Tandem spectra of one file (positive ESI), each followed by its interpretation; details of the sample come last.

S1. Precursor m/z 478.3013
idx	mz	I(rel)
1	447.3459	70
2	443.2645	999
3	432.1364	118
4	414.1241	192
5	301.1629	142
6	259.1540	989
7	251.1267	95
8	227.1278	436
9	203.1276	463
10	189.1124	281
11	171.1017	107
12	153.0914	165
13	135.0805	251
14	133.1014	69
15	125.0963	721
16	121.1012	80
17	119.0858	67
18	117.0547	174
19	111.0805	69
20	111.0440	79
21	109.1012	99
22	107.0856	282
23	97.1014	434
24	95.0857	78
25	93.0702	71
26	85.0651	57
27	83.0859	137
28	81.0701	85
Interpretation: Best ion formula, uncertain: C23H44NO9+. It comes off at 10.1 min.
Peak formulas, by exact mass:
- 81.0701 C6H9+
- 83.0859 C6H11+
- 85.0651 C5H9O+
- 93.0702 C7H9+
- 95.0857 C7H11+
- 97.1014 C7H13+
- 107.0856 C8H11+
- 109.1012 C8H13+
- 111.0440 C6H7O2+
- 111.0805 C7H11O+
- 117.0547 C5H9O3+
- 119.0858 C9H11+
- 121.1012 C9H13+
- 125.0963 C8H13O+
- 133.1014 C10H13+
- 135.0805 C9H11O+
- 153.0914 C9H13O2+
- 171.1017 C9H15O3+
- 189.1124 C9H17O4+
- 203.1276 C10H19O4+
- 227.1278 C12H19O4+
- 259.1540 C13H23O5+
- 443.2645 C23H39O8+

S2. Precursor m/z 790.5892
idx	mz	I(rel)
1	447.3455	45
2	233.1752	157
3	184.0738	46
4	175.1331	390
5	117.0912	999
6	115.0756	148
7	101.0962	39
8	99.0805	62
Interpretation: Likely CC(O)COC(C)COC(C)COC(C)COC(C)COC(C)COC(C)COC(C)COC(C)COC(C)COC(C)COC(C)COC(C)CO (C39H80O14, [M+NH4]+). (p = 0.76). It comes off at 10.0 min.
Chance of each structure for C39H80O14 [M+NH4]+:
- CC(O)COC(C)COC(C)COC(C)COC(C)COC(C)COC(C)COC(C)COC(C)COC(C)COC(C)COC(C)COC(C)CO (0.76)
- something else (0.24)
Peak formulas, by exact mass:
- 99.0805 C6H11O+
- 115.0756 C6H11O2+
- 117.0912 C6H13O2+
- 175.1331 C9H19O3+
- 233.1752 C12H25O4+

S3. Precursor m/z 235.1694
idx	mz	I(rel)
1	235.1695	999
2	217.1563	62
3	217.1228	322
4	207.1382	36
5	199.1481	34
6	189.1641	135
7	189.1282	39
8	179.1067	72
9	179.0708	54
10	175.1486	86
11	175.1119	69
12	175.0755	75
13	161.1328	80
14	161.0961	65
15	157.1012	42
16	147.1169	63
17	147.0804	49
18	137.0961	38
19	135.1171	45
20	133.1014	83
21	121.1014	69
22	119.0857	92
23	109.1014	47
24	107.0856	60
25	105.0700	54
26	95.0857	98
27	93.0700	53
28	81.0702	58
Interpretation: Composition C15H23O2+; not identified further. (p = 1.00). It comes off at 10.1 min.
Peak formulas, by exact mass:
- 81.0702 C6H9+
- 93.0700 C7H9+
- 95.0857 C7H11+
- 105.0700 C8H9+
- 107.0856 C8H11+
- 109.1014 C8H13+
- 119.0857 C9H11+
- 121.1014 C9H13+
- 133.1014 C10H13+
- 135.1171 C10H15+
- 137.0961 C9H13O+
- 147.0804 C10H11O+
- 147.1169 C11H15+
- 157.1012 C12H13+
- 161.0961 C11H13O+
- 161.1328 C12H17+
- 175.1119 C12H15O+
- 175.1486 C13H19+
- 179.1067 C11H15O2+
- 189.1282 C13H17O+
- 189.1641 C14H21+
- 199.1481 C15H19+
- 207.1382 C13H19O2+
- 235.1695 C15H23O2+ (precursor)

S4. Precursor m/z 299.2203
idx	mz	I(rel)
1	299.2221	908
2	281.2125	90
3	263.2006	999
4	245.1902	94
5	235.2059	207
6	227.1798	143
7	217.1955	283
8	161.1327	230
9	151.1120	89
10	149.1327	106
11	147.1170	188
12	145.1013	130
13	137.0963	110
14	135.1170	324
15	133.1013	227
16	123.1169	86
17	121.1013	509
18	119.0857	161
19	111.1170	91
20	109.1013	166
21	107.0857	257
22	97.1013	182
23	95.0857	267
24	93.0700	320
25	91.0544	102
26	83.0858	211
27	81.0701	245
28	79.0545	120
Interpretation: Composition C17H31O4+; not identified further. (p = 1.00). It comes off at 10.0 min.
Peak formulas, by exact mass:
- 79.0545 C6H7+
- 81.0701 C6H9+
- 83.0858 C6H11+
- 91.0544 C7H7+
- 93.0700 C7H9+
- 95.0857 C7H11+
- 97.1013 C7H13+
- 107.0857 C8H11+
- 109.1013 C8H13+
- 111.1170 C8H15+
- 119.0857 C9H11+
- 121.1013 C9H13+
- 123.1169 C9H15+
- 133.1013 C10H13+
- 135.1170 C10H15+
- 137.0963 C9H13O+
- 145.1013 C11H13+
- 147.1170 C11H15+
- 149.1327 C11H17+
- 151.1120 C10H15O+
- 161.1327 C12H17+
- 217.1955 C16H25+
- 227.1798 C17H23+
- 235.2059 C16H27O+
- 245.1902 C17H25O+
- 263.2006 C17H27O2+
- 281.2125 C17H29O3+
- 299.2221 C17H31O4+ (precursor)

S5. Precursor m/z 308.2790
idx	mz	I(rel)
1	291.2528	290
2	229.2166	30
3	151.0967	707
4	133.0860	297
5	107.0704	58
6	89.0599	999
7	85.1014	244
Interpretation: [M+NH4]+ of C16H34O4; a weak lead is 2-[2-(2-decoxyethoxy)ethoxy]ethanol, CCCCCCCCCCOCCOCCOCCO or something close to it. Likely class: Organooxygen compounds. (p = 0.56). It comes off at 10.3 min.
Chance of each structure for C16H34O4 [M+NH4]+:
- 2-[2-(2-decoxyethoxy)ethoxy]ethanol, CCCCCCCCCCOCCOCCOCCO (0.56)
- 2-[2-[2-(8-methylnonoxy)ethoxy]ethoxy]ethanol, CC(C)CCCCCCCOCCOCCOCCO (0.11)
- something else (0.33)
Peak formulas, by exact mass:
- 85.1014 C6H13+
- 107.0704 C4H11O3+
- 151.0967 C6H15O4+
- 291.2528 C16H35O4+

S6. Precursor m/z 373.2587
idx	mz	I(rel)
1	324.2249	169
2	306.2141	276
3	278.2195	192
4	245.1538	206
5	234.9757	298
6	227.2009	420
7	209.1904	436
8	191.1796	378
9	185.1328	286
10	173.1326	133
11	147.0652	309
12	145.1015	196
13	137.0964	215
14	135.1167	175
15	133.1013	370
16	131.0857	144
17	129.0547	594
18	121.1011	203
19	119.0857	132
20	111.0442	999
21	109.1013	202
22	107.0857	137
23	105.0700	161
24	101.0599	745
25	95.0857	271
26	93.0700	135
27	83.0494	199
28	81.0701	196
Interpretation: C20H37O6+; most likely C20H36O6 as [M+H]+. No structure assigned. (p = 0.81). It comes off at 10.1 min.
Peak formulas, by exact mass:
- 81.0701 C6H9+
- 83.0494 C5H7O+
- 93.0700 C7H9+
- 95.0857 C7H11+
- 101.0599 C5H9O2+
- 105.0700 C8H9+
- 107.0857 C8H11+
- 109.1013 C8H13+
- 111.0442 C6H7O2+
- 119.0857 C9H11+
- 121.1011 C9H13+
- 129.0547 C6H9O3+
- 131.0857 C10H11+
- 133.1013 C10H13+
- 135.1167 C10H15+
- 137.0964 C9H13O+
- 145.1015 C11H13+
- 147.0652 C6H11O4+
- 173.1326 C13H17+
- 185.1328 C14H17+
- 191.1796 C14H23+
- 209.1904 C14H25O+
- 227.2009 C14H27O2+

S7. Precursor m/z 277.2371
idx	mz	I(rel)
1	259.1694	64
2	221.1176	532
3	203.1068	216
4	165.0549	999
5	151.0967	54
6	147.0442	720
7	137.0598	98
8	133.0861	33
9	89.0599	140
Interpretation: Composition C15H33O4+; not identified further. Much of the strong signal is not assigned to this ion. It comes off at 10.0 min.

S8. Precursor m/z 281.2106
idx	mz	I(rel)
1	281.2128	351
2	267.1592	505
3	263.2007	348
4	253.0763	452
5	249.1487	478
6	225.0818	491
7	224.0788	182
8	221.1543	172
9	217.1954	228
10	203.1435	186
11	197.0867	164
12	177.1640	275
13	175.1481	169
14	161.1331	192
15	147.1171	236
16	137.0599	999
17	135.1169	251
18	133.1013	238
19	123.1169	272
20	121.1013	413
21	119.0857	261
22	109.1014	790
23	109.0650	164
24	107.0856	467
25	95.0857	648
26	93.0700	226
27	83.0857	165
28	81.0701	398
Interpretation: Best ion formula, uncertain: C17H29O3+. This ion alone may not settle the call. (p = 0.51). It comes off at 10.2 min.
Peak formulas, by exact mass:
- 81.0701 C6H9+
- 83.0857 C6H11+
- 93.0700 C7H9+
- 95.0857 C7H11+
- 107.0856 C8H11+
- 109.0650 C7H9O+
- 109.1014 C8H13+
- 119.0857 C9H11+
- 121.1013 C9H13+
- 123.1169 C9H15+
- 133.1013 C10H13+
- 135.1169 C10H15+
- 137.0599 C8H9O2+
- 147.1171 C11H15+
- 161.1331 C12H17+
- 175.1481 C13H19+
- 177.1640 C13H21+
- 203.1435 C14H19O+
- 217.1954 C16H25+
- 221.1543 C14H21O2+
- 263.2007 C17H27O2+
- 281.2128 C17H29O3+ (precursor)

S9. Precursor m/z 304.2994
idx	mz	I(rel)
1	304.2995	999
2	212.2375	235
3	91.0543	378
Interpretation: Benzododecinium, CCCCCCCCCCCC[N+](C)(C)Cc1ccccc1 or a close isomer (C21H38N, [M]+). (p = 0.97). It comes off at 10.0 min.
Chance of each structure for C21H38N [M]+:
- Benzododecinium, CCCCCCCCCCCC[N+](C)(C)Cc1ccccc1 (0.97)
- something else (0.03)
Peak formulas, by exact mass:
- 91.0543 C7H7+
- 212.2375 C14H30N+
- 304.2995 C21H38N+ (precursor)

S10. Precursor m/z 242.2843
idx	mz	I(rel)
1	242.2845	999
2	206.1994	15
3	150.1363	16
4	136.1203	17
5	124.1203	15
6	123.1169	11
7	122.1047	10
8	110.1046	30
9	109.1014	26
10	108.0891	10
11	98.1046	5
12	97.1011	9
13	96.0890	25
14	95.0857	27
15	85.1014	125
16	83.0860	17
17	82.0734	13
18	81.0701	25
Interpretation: Composition C16H36N+; not identified further. It comes off at 10.3 min.

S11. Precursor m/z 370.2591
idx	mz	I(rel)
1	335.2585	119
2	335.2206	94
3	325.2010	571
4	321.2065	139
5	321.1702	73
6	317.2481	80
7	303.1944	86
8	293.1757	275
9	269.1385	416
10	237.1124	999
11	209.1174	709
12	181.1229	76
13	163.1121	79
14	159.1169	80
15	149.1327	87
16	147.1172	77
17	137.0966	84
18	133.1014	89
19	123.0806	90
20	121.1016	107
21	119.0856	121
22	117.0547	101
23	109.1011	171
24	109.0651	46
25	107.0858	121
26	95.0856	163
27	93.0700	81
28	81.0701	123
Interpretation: Best ion formula, uncertain: C20H36NO5+. (p = 0.58). It comes off at 10.1 min.
Peak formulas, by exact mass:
- 81.0701 C6H9+
- 93.0700 C7H9+
- 95.0856 C7H11+
- 107.0858 C8H11+
- 109.0651 C7H9O+
- 109.1011 C8H13+
- 117.0547 C5H9O3+
- 119.0856 C9H11+
- 121.1016 C9H13+
- 123.0806 C8H11O+
- 133.1014 C10H13+
- 137.0966 C9H13O+
- 147.1172 C11H15+
- 149.1327 C11H17+
- 159.1169 C12H15+
- 163.1121 C11H15O+
- 181.1229 C11H17O2+
- 209.1174 C12H17O3+
- 269.1385 C14H21O5+
- 293.1757 C17H25O4+
- 321.2065 C19H29O4+
- 325.2010 C18H29O5+

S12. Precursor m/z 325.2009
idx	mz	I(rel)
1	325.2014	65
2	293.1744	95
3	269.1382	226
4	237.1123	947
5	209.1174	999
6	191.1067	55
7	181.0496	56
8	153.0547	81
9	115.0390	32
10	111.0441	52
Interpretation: C18H29O5+; most likely C18H28O5 as [M+H]+. No structure assigned. (p = 0.84). It comes off at 10.1 min.
Peak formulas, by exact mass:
- 111.0441 C6H7O2+
- 153.0547 C8H9O3+
- 181.0496 C9H9O4+
- 191.1067 C12H15O2+
- 209.1174 C12H17O3+
- 237.1123 C13H17O4+
- 269.1382 C14H21O5+
- 293.1744 C17H25O4+
- 325.2014 C18H29O5+ (precursor)

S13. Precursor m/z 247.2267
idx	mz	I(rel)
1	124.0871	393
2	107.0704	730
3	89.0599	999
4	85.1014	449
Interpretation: [M+H]+ of C14H30O3; a weak lead is 2-(2-decoxyethoxy)ethanol, CCCCCCCCCCOCCOCCO or something close to it. (p = 0.61). It comes off at 10.4 min.
Chance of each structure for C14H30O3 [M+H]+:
- 2-(2-decoxyethoxy)ethanol, CCCCCCCCCCOCCOCCO (0.61)
- 2-[2-(8-methylnonoxy)ethoxy]ethanol, CC(C)CCCCCCCOCCOCCO (0.05)
- something else (0.34)
Peak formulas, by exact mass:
- 85.1014 C6H13+
- 107.0704 C4H11O3+

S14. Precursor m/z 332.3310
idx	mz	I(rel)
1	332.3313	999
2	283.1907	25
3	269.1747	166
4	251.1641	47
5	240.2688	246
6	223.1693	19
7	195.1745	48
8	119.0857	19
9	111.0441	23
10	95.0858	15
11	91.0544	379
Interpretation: [M]+ of C23H42N; probably Benzyl-dimethyl-tetradecylammonium, CCCCCCCCCCCCCC[N+](C)(C)Cc1ccccc1 or a near isomer. (p = 0.87). It comes off at 10.3 min.
Chance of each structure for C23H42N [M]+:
- Benzyl-dimethyl-tetradecylammonium, CCCCCCCCCCCCCC[N+](C)(C)Cc1ccccc1 (0.18)
- something else (0.82)
Peak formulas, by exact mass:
- 91.0544 C7H7+
- 95.0858 C7H11+
- 119.0857 C9H11+
- 240.2688 C16H34N+
- 332.3313 C23H42N+ (precursor)

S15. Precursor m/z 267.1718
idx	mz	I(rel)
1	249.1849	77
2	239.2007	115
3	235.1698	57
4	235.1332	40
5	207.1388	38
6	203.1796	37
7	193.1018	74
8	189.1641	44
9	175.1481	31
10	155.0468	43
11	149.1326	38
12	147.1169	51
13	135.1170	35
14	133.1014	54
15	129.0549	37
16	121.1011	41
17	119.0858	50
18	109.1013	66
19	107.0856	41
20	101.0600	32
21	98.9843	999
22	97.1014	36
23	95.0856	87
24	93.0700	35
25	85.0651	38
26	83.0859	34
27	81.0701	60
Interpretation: Likely Tributyl phosphate, CCCCOP(=O)(OCCCC)OCCCC (C12H27O4P, [M+H]+). Likely class: Organic phosphoric acids and derivatives. (p = 0.75). It comes off at 10.2 min.
Chance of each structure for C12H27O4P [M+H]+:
- Tributyl phosphate, CCCCOP(=O)(OCCCC)OCCCC (0.75)
- something else (0.25)
Peak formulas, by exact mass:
- 81.0701 C6H9+
- 95.0856 C7H11+
- 98.9843 H4O4P+
- 107.0856 C8H11+
- 109.1013 C8H13+
- 119.0858 C9H11+
- 121.1011 C9H13+
- 133.1014 C10H13+
- 147.1169 C11H15+
- 155.0468 C4H12O4P+

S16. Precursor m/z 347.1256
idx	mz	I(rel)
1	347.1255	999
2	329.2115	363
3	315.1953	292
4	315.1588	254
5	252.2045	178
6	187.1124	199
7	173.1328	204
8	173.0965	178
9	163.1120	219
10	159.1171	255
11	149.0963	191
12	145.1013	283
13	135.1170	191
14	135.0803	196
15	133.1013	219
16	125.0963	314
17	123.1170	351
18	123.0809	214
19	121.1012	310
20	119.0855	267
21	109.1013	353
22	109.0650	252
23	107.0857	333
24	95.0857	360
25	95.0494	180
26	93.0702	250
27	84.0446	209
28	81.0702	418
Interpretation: Best ion formula, uncertain: C17H24KO5+. A better scan would help confirm this. (p = 0.73). It comes off at 10.3 min.
Peak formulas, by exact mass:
- 81.0702 C6H9+
- 93.0702 C7H9+
- 95.0494 C6H7O+
- 95.0857 C7H11+
- 107.0857 C8H11+
- 109.0650 C7H9O+
- 109.1013 C8H13+
- 119.0855 C9H11+
- 121.1012 C9H13+
- 123.0809 C8H11O+
- 123.1170 C9H15+
- 125.0963 C8H13O+
- 133.1013 C10H13+
- 135.0803 C9H11O+
- 135.1170 C10H15+
- 145.1013 C11H13+
- 149.0963 C10H13O+
- 159.1171 C12H15+
- 163.1120 C11H15O+
- 173.0965 C12H13O+
- 173.1328 C13H17+
- 187.1124 C13H15O+
- 347.1255 C17H24KO5+ (precursor)

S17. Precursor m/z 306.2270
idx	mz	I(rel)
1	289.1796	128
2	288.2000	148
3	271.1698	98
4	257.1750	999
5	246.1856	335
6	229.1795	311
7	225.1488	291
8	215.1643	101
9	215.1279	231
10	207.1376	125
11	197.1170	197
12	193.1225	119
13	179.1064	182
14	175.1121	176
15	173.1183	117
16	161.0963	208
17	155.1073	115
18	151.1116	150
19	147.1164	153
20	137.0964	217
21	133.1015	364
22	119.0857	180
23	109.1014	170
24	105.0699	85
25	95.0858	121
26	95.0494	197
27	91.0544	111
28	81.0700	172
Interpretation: Best ion formula, uncertain: C15H32NO5+. This ion alone may not settle the call. (p = 0.73). It comes off at 10.2 min.
Peak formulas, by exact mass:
- 81.0700 C6H9+
- 91.0544 C7H7+
- 95.0494 C6H7O+
- 95.0858 C7H11+
- 105.0699 C8H9+
- 109.1014 C8H13+
- 119.0857 C9H11+
- 133.1015 C10H13+
- 137.0964 C9H13O+
- 147.1164 C11H15+
- 151.1116 C10H15O+
- 155.1073 C9H15O2+
- 161.0963 C11H13O+
- 173.1183 C9H17O3+
- 175.1121 C12H15O+
- 193.1225 C12H17O2+
- 207.1376 C13H19O2+
- 215.1643 C12H23O3+
- 225.1488 C13H21O3+
- 229.1795 C13H25O3+
- 257.1750 C14H25O4+

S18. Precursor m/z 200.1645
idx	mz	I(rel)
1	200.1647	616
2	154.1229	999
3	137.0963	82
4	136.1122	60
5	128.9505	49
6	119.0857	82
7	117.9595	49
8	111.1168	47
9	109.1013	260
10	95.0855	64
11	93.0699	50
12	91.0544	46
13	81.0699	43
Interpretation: C11H22NO2+; most likely C11H21NO2 as [M+H]+. No structure assigned. (p = 0.86). It comes off at 10.0 min.
Chance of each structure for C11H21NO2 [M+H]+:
- ethyl 2-[1-(aminomethyl)cyclohexyl]acetate, CCOC(=O)CC1(CN)CCCCC1 (0.16)
- something else (0.84)
Peak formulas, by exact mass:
- 81.0699 C6H9+
- 91.0544 C7H7+
- 93.0699 C7H9+
- 95.0855 C7H11+
- 109.1013 C8H13+
- 111.1168 C8H15+
- 119.0857 C9H11+
- 136.1122 C9H14N+
- 137.0963 C9H13O+
- 154.1229 C9H16NO+
- 200.1647 C11H22NO2+ (precursor)

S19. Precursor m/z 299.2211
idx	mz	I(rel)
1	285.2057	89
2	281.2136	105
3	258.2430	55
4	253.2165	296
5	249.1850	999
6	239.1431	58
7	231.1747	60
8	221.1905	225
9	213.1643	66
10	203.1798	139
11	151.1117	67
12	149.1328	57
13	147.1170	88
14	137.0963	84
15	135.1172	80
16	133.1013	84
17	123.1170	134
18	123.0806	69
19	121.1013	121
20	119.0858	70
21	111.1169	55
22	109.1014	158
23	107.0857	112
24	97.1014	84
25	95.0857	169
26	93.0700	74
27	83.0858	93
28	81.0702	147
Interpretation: A weak lead: FA 16:2;O2 methyl ester, C17H30O4, [M+H]+. (p = 0.54). It comes off at 10.4 min.
Peak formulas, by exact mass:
- 81.0702 C6H9+
- 83.0858 C6H11+
- 93.0700 C7H9+
- 95.0857 C7H11+
- 97.1014 C7H13+
- 107.0857 C8H11+
- 109.1014 C8H13+
- 111.1169 C8H15+
- 119.0858 C9H11+
- 121.1013 C9H13+
- 123.0806 C8H11O+
- 123.1170 C9H15+
- 133.1013 C10H13+
- 135.1172 C10H15+
- 137.0963 C9H13O+
- 147.1170 C11H15+
- 149.1328 C11H17+
- 151.1117 C10H15O+
- 203.1798 C15H23+
- 213.1643 C16H21+
- 221.1905 C15H25O+
- 231.1747 C16H23O+
- 249.1850 C16H25O2+
- 253.2165 C16H29O2+
- 285.2057 C16H29O4+

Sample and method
Source given for the study: environmental samples
Acquired on: Q-Exactive
Preparation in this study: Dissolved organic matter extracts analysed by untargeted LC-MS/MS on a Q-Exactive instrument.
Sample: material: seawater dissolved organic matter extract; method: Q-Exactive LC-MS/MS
Study: DOM Scripps Pier - 02162016
Tags: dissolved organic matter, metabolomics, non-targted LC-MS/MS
